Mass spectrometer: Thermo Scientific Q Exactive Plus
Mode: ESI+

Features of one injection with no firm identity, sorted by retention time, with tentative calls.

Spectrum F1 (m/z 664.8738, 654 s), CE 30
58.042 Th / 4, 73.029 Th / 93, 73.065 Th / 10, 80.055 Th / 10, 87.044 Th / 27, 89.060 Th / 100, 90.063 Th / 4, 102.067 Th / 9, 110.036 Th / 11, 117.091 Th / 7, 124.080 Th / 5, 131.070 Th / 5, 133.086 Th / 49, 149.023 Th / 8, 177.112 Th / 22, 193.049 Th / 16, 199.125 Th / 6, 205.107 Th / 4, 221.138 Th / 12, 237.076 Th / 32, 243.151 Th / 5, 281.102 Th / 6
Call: Small ions: 133.086 C6H13O3+, 117.091 C6H13O2+, 89.060 C4H9O2+, 87.044 C4H7O2+, 73.065 C4H9O+, 73.029 C3H5O2+. Commonly read as 133.086 (polyethylene glycol unit), 89.060 (polyethylene glycol unit), though other structures fit. The spectrum may be mixed.

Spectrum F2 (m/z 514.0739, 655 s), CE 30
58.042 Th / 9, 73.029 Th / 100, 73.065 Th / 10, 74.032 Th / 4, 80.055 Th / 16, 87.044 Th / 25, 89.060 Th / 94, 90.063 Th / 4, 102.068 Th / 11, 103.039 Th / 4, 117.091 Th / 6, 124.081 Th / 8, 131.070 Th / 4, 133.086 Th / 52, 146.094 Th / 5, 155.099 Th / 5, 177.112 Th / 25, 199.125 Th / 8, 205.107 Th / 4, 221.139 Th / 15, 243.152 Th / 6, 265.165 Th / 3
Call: Tentative formulas, best first: C20H21NO13P+, score 0.21. Small ions: 133.086 C6H13O3+, 117.091 C6H13O2+, 89.060 C4H9O2+, 87.044 C4H7O2+, 73.065 C4H9O+, 73.029 C3H5O2+. Commonly read as 133.086 (polyethylene glycol unit), 89.060 (polyethylene glycol unit), though other structures fit. The spectrum may be mixed.

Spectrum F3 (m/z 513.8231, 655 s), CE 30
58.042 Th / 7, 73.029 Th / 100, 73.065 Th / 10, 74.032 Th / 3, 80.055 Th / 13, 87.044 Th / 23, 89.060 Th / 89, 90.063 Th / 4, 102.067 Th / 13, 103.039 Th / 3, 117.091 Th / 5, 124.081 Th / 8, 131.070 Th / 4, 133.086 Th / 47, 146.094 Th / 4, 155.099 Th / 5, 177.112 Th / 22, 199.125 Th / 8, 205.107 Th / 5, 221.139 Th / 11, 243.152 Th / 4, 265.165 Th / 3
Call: Small ions: 133.086 C6H13O3+, 117.091 C6H13O2+, 89.060 C4H9O2+, 87.044 C4H7O2+, 73.065 C4H9O+, 73.029 C3H5O2+. Commonly read as 133.086 (polyethylene glycol unit), 89.060 (polyethylene glycol unit), though other structures fit. The spectrum may be mixed.

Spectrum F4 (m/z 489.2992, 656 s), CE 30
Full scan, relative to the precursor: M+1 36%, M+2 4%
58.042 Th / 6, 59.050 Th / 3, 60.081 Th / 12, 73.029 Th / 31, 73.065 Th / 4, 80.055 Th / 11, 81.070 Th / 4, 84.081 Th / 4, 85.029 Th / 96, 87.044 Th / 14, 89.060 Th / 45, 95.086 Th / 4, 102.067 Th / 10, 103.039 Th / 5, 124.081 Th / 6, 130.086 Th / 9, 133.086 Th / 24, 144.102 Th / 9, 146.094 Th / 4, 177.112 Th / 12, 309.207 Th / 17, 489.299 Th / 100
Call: Tentative formulas, best first: C24H45N2O6S+, score 0.32. Small ions: 144.102 C7H14NO2+, 133.086 C6H13O3+, 130.086 C6H12NO2+, 103.039 C4H7O3+, 89.060 C4H9O2+, 87.044 C4H7O2+, 85.029 C4H5O2+, 73.029 C3H5O2+, 60.081 C3H10N+. Commonly read as 133.086 (polyethylene glycol unit), 89.060 (polyethylene glycol unit), 85.029 (the acylcarnitine marker), though other structures fit.

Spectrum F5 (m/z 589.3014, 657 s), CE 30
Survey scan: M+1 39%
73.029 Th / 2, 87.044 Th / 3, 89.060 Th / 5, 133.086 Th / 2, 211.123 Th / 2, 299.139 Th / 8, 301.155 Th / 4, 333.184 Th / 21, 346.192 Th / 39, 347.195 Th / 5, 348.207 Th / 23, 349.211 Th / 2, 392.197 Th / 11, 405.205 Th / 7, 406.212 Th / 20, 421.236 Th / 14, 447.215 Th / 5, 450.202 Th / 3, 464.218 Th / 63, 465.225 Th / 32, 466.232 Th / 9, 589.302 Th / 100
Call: Ion C33H41N4O6+, likely [M+H]+ of C33H40N4O6; structure open. Class: Tetrapyrroles and derivatives. Confidence 0.75.
Peaks: 87.044 C4H7O2+ | 299.139 C17H19N2O3+ | 301.155 C17H21N2O3+ | 346.192 C22H24N3O+ | 348.207 C22H26N3O+ | 392.197 C23H26N3O3+ (C10H15NO3 lost) | 406.212 C24H28N3O3+ (C9H13NO3 lost) | 450.202 C25H28N3O5+ (C8H13NO lost) | 464.218 C26H30N3O5+ (C7H11NO lost) | 465.225 C26H31N3O5+• | 466.232 C26H32N3O5+ (C7H9NO lost) | 589.302 C33H41N4O6+ precursor
Candidates for C33H40N4O6 [M+H]+, with the chance of each: CC=C1C(=CC2=NC(=Cc3[nH]c(CC4NC(=O)C(CC)=C4C)c(C)c3CCC(=O)O)C(CCC(=O)O)=C2C)NC(=O)C1C (in silico) 0.10 | none of these 0.90

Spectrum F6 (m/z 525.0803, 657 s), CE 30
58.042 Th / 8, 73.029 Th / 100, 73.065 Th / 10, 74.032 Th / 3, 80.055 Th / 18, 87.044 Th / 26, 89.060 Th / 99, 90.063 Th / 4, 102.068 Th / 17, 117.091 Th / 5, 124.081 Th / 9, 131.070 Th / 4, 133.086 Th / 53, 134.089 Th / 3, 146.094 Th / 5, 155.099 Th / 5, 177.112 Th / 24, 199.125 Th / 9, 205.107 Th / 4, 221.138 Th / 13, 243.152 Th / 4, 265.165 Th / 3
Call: Small ions: 133.086 C6H13O3+, 117.091 C6H13O2+, 89.060 C4H9O2+, 87.044 C4H7O2+, 73.065 C4H9O+, 73.029 C3H5O2+. Commonly read as 133.086 (polyethylene glycol unit), 89.060 (polyethylene glycol unit), though other structures fit. The spectrum may be mixed.

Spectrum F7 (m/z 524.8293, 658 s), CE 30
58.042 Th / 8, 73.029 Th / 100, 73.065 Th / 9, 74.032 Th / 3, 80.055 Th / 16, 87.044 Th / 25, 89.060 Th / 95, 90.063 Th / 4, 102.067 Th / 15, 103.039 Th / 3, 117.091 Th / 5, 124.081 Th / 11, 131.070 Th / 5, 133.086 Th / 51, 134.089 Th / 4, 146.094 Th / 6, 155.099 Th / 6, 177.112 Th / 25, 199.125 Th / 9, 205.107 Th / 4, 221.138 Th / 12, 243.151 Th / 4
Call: Small ions: 133.086 C6H13O3+, 117.091 C6H13O2+, 89.060 C4H9O2+, 87.044 C4H7O2+, 73.065 C4H9O+, 73.029 C3H5O2+. Commonly read as 133.086 (polyethylene glycol unit), 89.060 (polyethylene glycol unit), though other structures fit. The spectrum may be mixed.

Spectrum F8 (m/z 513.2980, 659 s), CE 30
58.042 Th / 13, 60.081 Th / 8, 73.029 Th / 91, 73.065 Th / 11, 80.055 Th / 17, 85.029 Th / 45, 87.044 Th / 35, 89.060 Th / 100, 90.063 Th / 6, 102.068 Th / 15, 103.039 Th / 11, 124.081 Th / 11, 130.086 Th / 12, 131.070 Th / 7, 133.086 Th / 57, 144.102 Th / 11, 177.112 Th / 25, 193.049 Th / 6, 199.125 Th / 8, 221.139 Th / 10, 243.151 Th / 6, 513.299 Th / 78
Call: Small ions: 144.102 C7H14NO2+, 133.086 C6H13O3+, 131.070 C6H11O3+, 130.086 C6H12NO2+, 103.039 C4H7O3+, 89.060 C4H9O2+, 87.044 C4H7O2+, 85.029 C4H5O2+, 73.065 C4H9O+, 73.029 C3H5O2+, 60.081 C3H10N+. Commonly read as 133.086 (polyethylene glycol unit), 89.060 (polyethylene glycol unit), 85.029 (the acylcarnitine marker), though other structures fit. The spectrum may be mixed.

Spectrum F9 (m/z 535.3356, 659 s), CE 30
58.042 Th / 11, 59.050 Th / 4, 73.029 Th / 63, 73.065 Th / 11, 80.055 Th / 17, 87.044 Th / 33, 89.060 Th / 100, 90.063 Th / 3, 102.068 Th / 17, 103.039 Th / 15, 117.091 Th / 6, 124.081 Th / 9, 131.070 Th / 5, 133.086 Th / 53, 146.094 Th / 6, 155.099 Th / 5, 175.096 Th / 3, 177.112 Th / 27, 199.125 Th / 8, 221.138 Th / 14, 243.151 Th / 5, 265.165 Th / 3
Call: Small ions: 133.086 C6H13O3+, 131.070 C6H11O3+, 117.091 C6H13O2+, 103.039 C4H7O3+, 89.060 C4H9O2+, 87.044 C4H7O2+, 73.065 C4H9O+, 73.029 C3H5O2+. Commonly read as 133.086 (polyethylene glycol unit), 89.060 (polyethylene glycol unit), though other structures fit. The spectrum may be mixed.

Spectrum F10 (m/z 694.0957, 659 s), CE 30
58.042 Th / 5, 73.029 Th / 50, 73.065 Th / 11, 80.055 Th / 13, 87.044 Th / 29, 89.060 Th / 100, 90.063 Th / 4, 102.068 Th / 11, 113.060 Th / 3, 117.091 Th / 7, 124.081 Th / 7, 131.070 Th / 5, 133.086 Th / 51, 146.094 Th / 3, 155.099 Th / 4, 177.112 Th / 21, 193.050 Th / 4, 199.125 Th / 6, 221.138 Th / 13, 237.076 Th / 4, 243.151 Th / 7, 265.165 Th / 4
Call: Small ions: 133.086 C6H13O3+, 117.091 C6H13O2+, 89.060 C4H9O2+, 87.044 C4H7O2+, 73.065 C4H9O+, 73.029 C3H5O2+. Commonly read as 133.086 (polyethylene glycol unit), 89.060 (polyethylene glycol unit), though other structures fit. The spectrum may be mixed.

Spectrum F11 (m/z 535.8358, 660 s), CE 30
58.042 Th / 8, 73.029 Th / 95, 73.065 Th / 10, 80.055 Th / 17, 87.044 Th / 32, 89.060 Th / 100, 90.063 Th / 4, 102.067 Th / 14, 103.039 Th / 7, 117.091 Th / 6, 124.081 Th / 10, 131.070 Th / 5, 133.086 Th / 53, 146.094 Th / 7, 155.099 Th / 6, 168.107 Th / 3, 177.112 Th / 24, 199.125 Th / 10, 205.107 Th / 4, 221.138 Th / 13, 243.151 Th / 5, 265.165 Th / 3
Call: Small ions: 133.086 C6H13O3+, 131.070 C6H11O3+, 117.091 C6H13O2+, 103.039 C4H7O3+, 89.060 C4H9O2+, 87.044 C4H7O2+, 73.065 C4H9O+, 73.029 C3H5O2+. Commonly read as 133.086 (polyethylene glycol unit), 89.060 (polyethylene glycol unit), though other structures fit. The spectrum may be mixed.

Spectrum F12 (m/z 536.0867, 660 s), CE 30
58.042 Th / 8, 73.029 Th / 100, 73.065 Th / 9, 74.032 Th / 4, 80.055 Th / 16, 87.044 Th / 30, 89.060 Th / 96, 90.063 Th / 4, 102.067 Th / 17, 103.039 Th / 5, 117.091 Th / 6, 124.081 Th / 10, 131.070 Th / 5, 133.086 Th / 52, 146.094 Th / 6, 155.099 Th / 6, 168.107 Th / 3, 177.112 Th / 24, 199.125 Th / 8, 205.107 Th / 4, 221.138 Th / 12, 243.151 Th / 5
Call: Tentative formulas, best first: C23H24NO10P2+, score 0.09. Small ions: 133.086 C6H13O3+, 131.070 C6H11O3+, 117.091 C6H13O2+, 103.039 C4H7O3+, 89.060 C4H9O2+, 87.044 C4H7O2+, 73.065 C4H9O+, 73.029 C3H5O2+. Commonly read as 133.086 (polyethylene glycol unit), 89.060 (polyethylene glycol unit), though other structures fit. The spectrum may be mixed.

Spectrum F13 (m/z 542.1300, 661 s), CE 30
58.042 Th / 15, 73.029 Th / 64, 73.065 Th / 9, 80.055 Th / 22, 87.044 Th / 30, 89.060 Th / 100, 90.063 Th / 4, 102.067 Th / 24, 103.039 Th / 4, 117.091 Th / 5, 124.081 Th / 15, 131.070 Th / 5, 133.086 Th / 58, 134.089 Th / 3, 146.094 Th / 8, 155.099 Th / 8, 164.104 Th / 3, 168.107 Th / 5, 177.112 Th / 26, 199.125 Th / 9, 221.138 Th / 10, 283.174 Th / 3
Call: Small ions: 133.086 C6H13O3+, 89.060 C4H9O2+, 87.044 C4H7O2+, 73.065 C4H9O+, 73.029 C3H5O2+. Commonly read as 133.086 (polyethylene glycol unit), 89.060 (polyethylene glycol unit), though other structures fit. The spectrum may be mixed.

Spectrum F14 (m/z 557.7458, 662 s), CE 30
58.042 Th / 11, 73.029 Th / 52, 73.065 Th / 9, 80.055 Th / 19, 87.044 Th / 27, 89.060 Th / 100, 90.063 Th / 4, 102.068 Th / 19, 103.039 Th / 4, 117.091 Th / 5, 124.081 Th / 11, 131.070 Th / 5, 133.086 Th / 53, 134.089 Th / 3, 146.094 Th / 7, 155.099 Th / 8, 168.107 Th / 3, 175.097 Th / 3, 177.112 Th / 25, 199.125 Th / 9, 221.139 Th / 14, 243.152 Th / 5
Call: Small ions: 133.086 C6H13O3+, 117.091 C6H13O2+, 89.060 C4H9O2+, 87.044 C4H7O2+, 73.065 C4H9O+, 73.029 C3H5O2+. Commonly read as 133.086 (polyethylene glycol unit), 89.060 (polyethylene glycol unit), though other structures fit. The spectrum may be mixed.

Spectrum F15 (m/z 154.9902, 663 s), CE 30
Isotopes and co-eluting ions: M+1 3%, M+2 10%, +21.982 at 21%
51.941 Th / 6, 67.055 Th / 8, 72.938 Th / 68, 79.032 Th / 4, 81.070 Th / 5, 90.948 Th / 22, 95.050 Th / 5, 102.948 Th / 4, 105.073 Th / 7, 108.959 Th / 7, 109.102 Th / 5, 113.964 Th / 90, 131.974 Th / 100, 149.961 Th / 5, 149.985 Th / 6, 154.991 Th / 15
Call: Likely inorganic or metal-containing ion. Confidence 0.80.
